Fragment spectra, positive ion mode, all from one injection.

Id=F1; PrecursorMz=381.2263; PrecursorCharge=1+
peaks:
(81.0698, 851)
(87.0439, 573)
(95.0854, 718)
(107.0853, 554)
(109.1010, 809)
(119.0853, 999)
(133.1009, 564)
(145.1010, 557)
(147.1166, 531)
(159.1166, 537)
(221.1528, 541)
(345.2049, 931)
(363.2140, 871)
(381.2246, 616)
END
C21H33O6+; most likely C21H32O6 as [M+H]+. No structure assigned. Confidence 0.79. Elutes at 5.1 min.
Peak formulas, by exact mass: 381.2246 = precursor; 345.2049 = C21H29O4+ (2 H2O lost); 221.1528 = C14H21O2+; 159.1166 = C12H15+; 147.1166 = C11H15+; 145.1010 = C11H13+; 133.1009 = C10H13+; 119.0853 = C9H11+; 109.1010 = C8H13+; 107.0853 = C8H11+; 95.0854 = C7H11+; 87.0439 = C4H7O2+; 81.0698 = C6H9+

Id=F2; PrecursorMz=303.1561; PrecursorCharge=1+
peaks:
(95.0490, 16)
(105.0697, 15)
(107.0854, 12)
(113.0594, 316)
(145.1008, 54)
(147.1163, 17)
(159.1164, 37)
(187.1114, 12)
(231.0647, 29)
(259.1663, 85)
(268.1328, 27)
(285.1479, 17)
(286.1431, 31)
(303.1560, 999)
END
Tentatively CC1CCCC=CC2CC(O)CC2C(O)C=CC(=O)O1 (C16H24O4, [M+Na]+). Confidence 0.70. Elutes at 5.1 min.
Peak formulas, by exact mass: 303.1560 = precursor; 259.1663 = C15H24NaO2+ (CO2 lost); 159.1164 = C12H15+; 147.1163 = C11H15+; 145.1008 = C11H13+; 113.0594 = C6H9O2+; 105.0697 = C8H9+; 95.0490 = C6H7O+
Chance of each structure for C16H24O4 [M+Na]+: 0.70 CC1CCCC=CC2CC(O)CC2C(O)C=CC(=O)O1; 0.07 CC1CCC2C(C)C(=O)OC34CC23C1CCC(C)(O)O4; 0.23 something else

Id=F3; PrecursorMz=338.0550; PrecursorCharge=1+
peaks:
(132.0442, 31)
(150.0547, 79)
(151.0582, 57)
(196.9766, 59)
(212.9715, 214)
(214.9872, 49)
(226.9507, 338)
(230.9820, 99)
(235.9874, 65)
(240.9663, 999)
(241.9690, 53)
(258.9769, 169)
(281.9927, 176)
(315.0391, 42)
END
Reads as inorganic or metal-containing ion. Confidence 0.80. Elutes at 5.1 min.

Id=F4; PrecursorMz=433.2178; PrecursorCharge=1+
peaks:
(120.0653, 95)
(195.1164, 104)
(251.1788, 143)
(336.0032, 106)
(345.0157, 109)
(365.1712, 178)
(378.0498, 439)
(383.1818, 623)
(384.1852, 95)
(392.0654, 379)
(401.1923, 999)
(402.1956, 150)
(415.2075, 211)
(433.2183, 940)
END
C22H34NaO7+; most likely C22H34O7 as [M+Na]+. No structure assigned. Confidence 0.87. Elutes at 5.1 min.
Peak formulas, by exact mass: 433.2183 = precursor; 415.2075 = C22H32NaO6+ (H2O lost); 401.1923 = C21H30NaO6+ (CH4O lost); 251.1788 = C19H23+; 195.1164 = C15H15+

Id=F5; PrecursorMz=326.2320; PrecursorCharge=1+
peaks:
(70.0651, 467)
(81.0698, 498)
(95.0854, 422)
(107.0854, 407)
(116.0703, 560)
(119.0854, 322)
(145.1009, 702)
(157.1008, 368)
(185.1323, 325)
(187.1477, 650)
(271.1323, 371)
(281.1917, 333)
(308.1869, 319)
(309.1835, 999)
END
Ion formula probably C18H32NO4+. Confidence 0.77. Elutes at 5.2 min.
Peak formulas, by exact mass: 157.1008 = C12H13+; 145.1009 = C11H13+; 119.0854 = C9H11+; 107.0854 = C8H11+; 95.0854 = C7H11+; 81.0698 = C6H9+

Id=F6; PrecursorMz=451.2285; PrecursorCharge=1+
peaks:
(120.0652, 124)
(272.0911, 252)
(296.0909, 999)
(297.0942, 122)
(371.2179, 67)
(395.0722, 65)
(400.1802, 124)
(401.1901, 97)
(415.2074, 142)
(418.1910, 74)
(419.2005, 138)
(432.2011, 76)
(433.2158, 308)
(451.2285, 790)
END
Ion formula C22H36NaO8+; adduct and structure open. This scan alone may not settle the call. Elutes at 5.2 min.

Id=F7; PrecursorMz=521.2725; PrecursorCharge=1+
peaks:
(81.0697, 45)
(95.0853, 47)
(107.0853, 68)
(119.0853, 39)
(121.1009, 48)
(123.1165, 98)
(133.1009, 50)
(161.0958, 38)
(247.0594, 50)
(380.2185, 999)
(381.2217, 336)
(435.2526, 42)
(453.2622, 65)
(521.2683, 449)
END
Ion formula probably C28H41O9+. Confidence 0.81. Elutes at 5.2 min.
Peak formulas, by exact mass: 521.2683 = precursor; 380.2185 = C21H32O6+•; 247.0594 = C13H11O5+; 133.1009 = C10H13+; 123.1165 = C9H15+; 121.1009 = C9H13+; 107.0853 = C8H11+; 95.0853 = C7H11+; 81.0697 = C6H9+

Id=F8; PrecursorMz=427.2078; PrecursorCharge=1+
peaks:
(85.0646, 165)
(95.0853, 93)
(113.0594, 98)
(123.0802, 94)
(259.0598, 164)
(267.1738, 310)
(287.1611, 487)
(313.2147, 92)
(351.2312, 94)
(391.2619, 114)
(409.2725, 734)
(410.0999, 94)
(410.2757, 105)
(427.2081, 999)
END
C23H32NaO6+; most likely C23H32O6 as [M+Na]+. No structure assigned. Confidence 0.92. Elutes at 5.2 min.
Peak formulas, by exact mass: 427.2081 = precursor; 313.2147 = C21H29O2+; 287.1611 = C16H24NaO3+; 267.1738 = C19H23O+; 259.0598 = C14H11O5+; 123.0802 = C8H11O+; 113.0594 = C6H9O2+; 95.0853 = C7H11+; 85.0646 = C5H9O+

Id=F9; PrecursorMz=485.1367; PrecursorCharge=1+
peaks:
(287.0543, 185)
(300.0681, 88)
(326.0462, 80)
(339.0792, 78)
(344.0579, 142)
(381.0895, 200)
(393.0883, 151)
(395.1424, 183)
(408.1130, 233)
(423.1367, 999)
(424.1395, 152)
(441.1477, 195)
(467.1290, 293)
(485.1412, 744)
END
Mass differences fit CO2 to 441.1477. Candidate ion formulas, none certain: C18H26N2NaO12+ (77% of fragment height); C24H25N2O7S+ (79% of fragment height). If right, neutral C18H26N2O12, [M+Na]+. Under C18H26N2NaO12+: fragment formulas: 441.1477 C17H26N2NaO10+, 423.1367 C17H24N2NaO9+, 408.1130 C15H22NO12+, 395.1424 C16H24N2NaO8+, 393.0883 C15H18N2NaO9+, 381.0895 C14H18N2NaO9+, 344.0579 C11H15NNaO10+, 339.0792 C12H16N2NaO8+, 300.0681 C10H15NNaO8+, 287.0543 C15H11O6+. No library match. Elutes at 5.2 min.

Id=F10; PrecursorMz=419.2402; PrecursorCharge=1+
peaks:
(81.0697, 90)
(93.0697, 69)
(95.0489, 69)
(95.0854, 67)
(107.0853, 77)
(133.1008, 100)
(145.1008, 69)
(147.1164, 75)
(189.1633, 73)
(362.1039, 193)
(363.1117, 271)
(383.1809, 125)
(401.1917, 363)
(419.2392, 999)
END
Ion formula probably C24H35O6+. This scan alone may not settle the call. Elutes at 5.2 min.

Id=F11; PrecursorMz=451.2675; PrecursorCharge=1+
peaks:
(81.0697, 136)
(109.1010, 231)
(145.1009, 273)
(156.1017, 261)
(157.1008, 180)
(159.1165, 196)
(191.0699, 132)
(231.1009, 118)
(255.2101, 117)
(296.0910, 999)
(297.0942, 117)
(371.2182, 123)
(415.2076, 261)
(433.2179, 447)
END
Ion formula probably C25H39O7+. Elutes at 5.2 min.

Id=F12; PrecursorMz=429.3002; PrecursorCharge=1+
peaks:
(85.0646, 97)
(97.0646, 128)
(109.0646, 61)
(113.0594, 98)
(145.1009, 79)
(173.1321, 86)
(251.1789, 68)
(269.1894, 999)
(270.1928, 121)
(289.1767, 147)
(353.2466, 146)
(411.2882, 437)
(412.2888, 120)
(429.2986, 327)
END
C27H41O4+; most likely C27H40O4 as [M+H]+. No structure assigned. Confidence 0.78. Elutes at 5.3 min.
Peak formulas, by exact mass: 429.2986 = precursor; 411.2882 = C27H39O3+ (H2O lost); 353.2466 = C24H33O2+ (C3H8O2 lost); 269.1894 = C19H25O+; 251.1789 = C19H23+; 173.1321 = C13H17+; 145.1009 = C11H13+; 113.0594 = C6H9O2+; 109.0646 = C7H9O+; 97.0646 = C6H9O+; 85.0646 = C5H9O+

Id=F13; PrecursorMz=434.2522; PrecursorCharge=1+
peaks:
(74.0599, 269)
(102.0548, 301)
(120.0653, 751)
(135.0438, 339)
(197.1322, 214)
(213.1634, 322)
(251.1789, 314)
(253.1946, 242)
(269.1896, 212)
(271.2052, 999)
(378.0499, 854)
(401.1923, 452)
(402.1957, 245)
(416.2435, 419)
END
C24H36NO6+; most likely C24H35NO6 as [M+H]+. No structure assigned. Confidence 0.79. Elutes at 5.3 min.
Peak formulas, by exact mass: 416.2435 = C24H34NO5+ (H2O lost); 271.2052 = C19H27O+; 269.1896 = C19H25O+; 253.1946 = C19H25+; 251.1789 = C19H23+; 213.1634 = C16H21+; 197.1322 = C15H17+; 135.0438 = C8H7O2+; 120.0653 = C4H10NO3+; 102.0548 = C4H8NO2+; 74.0599 = C3H8NO+

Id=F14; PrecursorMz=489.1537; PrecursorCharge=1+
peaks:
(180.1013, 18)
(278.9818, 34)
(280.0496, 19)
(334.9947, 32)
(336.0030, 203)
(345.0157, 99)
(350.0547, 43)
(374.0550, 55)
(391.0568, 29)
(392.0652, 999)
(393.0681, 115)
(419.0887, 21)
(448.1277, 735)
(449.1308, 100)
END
Formula: undetermined. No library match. Elutes at 5.3 min.

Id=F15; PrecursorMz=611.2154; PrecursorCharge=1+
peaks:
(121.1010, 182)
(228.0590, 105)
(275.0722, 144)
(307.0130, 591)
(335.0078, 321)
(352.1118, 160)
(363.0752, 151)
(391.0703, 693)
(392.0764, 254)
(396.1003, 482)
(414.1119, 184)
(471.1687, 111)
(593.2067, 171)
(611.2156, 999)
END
By mass alone: 121.1010 C9H13+. Candidate ion formulas, none certain: C30H35N4O8S+ (100% of fragment height). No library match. Elutes at 5.3 min.

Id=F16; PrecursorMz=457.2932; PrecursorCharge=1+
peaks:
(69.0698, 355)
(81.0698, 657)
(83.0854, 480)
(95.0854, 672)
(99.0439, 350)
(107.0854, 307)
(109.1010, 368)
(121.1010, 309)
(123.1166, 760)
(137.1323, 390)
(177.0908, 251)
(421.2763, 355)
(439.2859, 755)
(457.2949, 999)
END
Ion formula probably C28H41O5+. Confidence 0.75. Elutes at 5.3 min.
Peak formulas, by exact mass: 457.2949 = precursor; 177.0908 = C11H13O2+; 137.1323 = C10H17+; 123.1166 = C9H15+; 121.1010 = C9H13+; 109.1010 = C8H13+; 107.0854 = C8H11+; 99.0439 = C5H7O2+; 95.0854 = C7H11+; 83.0854 = C6H11+; 81.0698 = C6H9+; 69.0698 = C5H9+

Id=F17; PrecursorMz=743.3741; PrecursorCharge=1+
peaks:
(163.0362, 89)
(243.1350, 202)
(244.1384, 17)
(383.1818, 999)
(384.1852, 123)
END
Ion formula probably C42H56NaO10+. Likely class: Naphthopyrans. Confidence 0.87. Elutes at 5.3 min.
Peak formulas, by exact mass: 383.1818 = C21H28NaO5+; 243.1350 = C14H20NaO2+; 163.0362 = C7H8NaO3+

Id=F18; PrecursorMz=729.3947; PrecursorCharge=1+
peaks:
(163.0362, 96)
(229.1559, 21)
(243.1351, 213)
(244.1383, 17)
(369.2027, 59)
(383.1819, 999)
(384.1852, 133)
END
Ion formula probably C42H58NaO9+. Another ion of the same compound would help confirm this. Confidence 0.79. Elutes at 5.3 min.
Peak formulas, by exact mass: 383.1819 = C21H28NaO5+; 369.2027 = C21H30NaO4+; 243.1351 = C14H20NaO2+; 163.0362 = C7H8NaO3+

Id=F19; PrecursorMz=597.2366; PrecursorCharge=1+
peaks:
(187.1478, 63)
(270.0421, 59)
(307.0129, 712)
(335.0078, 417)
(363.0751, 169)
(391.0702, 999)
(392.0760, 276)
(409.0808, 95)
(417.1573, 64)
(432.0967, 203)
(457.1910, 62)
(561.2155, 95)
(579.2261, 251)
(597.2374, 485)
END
Mass differences fit H2O to 579.2261. Candidate ion formulas, none certain: C30H37N4O7S+ (94% of fragment height). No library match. Elutes at 5.4 min.

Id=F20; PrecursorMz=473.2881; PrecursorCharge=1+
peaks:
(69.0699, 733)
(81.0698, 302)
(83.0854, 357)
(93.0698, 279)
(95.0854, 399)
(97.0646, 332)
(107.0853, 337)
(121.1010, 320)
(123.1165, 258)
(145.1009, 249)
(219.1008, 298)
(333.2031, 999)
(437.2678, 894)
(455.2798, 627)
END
Ion formula C28H41O6+; adduct and structure open. Confidence 1.00. Elutes at 5.4 min.
Peak formulas, by exact mass: 455.2798 = C28H39O5+ (H2O lost); 437.2678 = C28H37O4+ (2 H2O lost); 219.1008 = C13H15O3+; 145.1009 = C11H13+; 123.1165 = C9H15+; 121.1010 = C9H13+; 107.0853 = C8H11+; 97.0646 = C6H9O+; 95.0854 = C7H11+; 93.0698 = C7H9+; 83.0854 = C6H11+; 81.0698 = C6H9+; 69.0699 = C5H9+

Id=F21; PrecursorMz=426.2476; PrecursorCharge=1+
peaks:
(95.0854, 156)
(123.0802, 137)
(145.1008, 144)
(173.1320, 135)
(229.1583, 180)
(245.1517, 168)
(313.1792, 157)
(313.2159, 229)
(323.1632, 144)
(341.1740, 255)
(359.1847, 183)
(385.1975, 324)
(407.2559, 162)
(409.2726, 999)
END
By mass alone: 173.1320 C13H17+, 145.1008 C11H13+, 123.0802 C8H11O+, 95.0854 C7H11+. Formula: undetermined. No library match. Elutes at 5.4 min.

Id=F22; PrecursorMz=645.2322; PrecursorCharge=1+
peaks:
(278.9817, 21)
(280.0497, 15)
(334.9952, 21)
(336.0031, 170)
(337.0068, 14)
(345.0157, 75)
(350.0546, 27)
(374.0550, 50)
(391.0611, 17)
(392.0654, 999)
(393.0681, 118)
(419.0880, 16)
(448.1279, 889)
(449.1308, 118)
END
Ion formula probably C33H39O13+. What was isolated is the M+2 isotope of that ion. Elutes at 5.4 min.

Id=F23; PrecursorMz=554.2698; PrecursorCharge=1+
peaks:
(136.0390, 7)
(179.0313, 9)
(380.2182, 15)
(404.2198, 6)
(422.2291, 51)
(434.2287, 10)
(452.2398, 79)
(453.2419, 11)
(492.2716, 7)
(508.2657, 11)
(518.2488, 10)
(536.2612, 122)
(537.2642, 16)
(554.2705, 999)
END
C29H41NNaO8+; most likely C29H41NO8 as [M+Na]+. No structure assigned. Confidence 0.86. Elutes at 5.4 min.
Peak formulas, by exact mass: 554.2705 = precursor; 536.2612 = C29H39NNaO7+ (H2O lost); 508.2657 = C28H39NNaO6+ (CH2O2 lost); 492.2716 = C28H39NNaO5+ (CH2O3 lost); 452.2398 = C25H35NNaO5+; 434.2287 = C25H33NNaO4+; 422.2291 = C24H33NNaO4+; 380.2182 = C22H31NNaO3+; 179.0313 = C7H8NaO4+; 136.0390 = C7H6NO2+

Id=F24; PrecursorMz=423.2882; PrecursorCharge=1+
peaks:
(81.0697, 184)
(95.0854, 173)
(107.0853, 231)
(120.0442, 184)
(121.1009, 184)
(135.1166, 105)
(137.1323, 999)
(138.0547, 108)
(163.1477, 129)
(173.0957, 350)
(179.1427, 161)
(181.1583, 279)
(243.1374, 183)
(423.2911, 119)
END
Ion formula probably C28H39O3+. Confidence 0.81. Elutes at 5.4 min.
Peak formulas, by exact mass: 423.2911 = precursor; 243.1374 = C16H19O2+; 181.1583 = C12H21O+; 179.1427 = C12H19O+; 173.0957 = C12H13O+; 163.1477 = C12H19+; 137.1323 = C10H17+; 135.1166 = C10H15+; 121.1009 = C9H13+; 107.0853 = C8H11+; 95.0854 = C7H11+; 81.0697 = C6H9+

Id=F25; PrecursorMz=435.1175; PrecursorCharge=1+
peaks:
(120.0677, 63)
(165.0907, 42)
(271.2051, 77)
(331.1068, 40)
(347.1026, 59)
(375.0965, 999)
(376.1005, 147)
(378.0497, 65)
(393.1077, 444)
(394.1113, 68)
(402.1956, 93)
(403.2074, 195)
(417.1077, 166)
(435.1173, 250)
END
Mass differences fit H2O to 417.1077, C2H2O to 393.1077, C2H4O2 to 375.0965. Candidate ion formulas, none certain: C23H19N2O7+ (49% of fragment height); C18H24N2NaO7S+ (56% of fragment height). If right, neutral C23H18N2O7, [M+H]+. Under C23H19N2O7+: fragment formulas: 417.1077 C23H17N2O6+, 393.1077 C21H17N2O6+, 375.0965 C21H15N2O5+, 347.1026 C20H15N2O4+, 331.1068 C20H15N2O3+. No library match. Elutes at 5.4 min.

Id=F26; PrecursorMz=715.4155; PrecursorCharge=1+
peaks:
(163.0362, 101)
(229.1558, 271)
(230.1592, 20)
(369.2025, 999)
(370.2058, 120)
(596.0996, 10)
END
Ion formula probably C42H60NaO8+. Confidence 0.69. Elutes at 5.4 min.
Peak formulas, by exact mass: 369.2025 = C21H30NaO4+; 229.1558 = C14H22NaO+; 163.0362 = C7H8NaO3+

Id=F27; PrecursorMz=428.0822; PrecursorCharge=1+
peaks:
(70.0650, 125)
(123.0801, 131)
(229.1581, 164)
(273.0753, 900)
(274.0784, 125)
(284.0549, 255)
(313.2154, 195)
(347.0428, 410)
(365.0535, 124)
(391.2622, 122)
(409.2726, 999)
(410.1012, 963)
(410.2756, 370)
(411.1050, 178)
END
By mass alone: 123.0801 C8H11O+, 70.0650 C4H8N+. Formula: undetermined. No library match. Elutes at 5.4 min.

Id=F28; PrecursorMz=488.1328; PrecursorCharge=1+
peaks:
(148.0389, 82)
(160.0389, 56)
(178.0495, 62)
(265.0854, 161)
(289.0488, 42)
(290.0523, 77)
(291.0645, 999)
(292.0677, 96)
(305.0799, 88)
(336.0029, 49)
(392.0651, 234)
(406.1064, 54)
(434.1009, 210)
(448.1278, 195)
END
Ion formula probably C27H22NO8+. This scan alone may not settle the call. Confidence 0.76. Elutes at 5.5 min.
Peak formulas, by exact mass: 434.1009 = C27H16NO5+ (3 H2O lost); 406.1064 = C26H16NO4+ (CH6O4 lost); 305.0799 = C19H13O4+; 291.0645 = C18H11O4+; 265.0854 = C17H13O3+; 178.0495 = C9H8NO3+; 160.0389 = C9H6NO2+; 148.0389 = C8H6NO2+

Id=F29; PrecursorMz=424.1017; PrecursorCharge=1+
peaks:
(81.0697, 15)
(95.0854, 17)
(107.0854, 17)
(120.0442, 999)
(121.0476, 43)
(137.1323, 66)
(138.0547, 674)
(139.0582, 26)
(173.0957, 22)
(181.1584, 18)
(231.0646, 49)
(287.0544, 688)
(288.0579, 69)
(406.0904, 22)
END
By mass alone: 138.0547 C7H8NO2+, 137.1323 C10H17+. Candidate ion formulas, none certain: C14H22N3O10S+ (98% of fragment height). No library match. Elutes at 5.5 min.

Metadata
Species: Alternaria
Acquired on: Q Exactive
Sample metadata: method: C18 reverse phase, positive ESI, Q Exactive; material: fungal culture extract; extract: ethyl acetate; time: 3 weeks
Study: Chemical and Genetic Fungal Diversity
MassIVE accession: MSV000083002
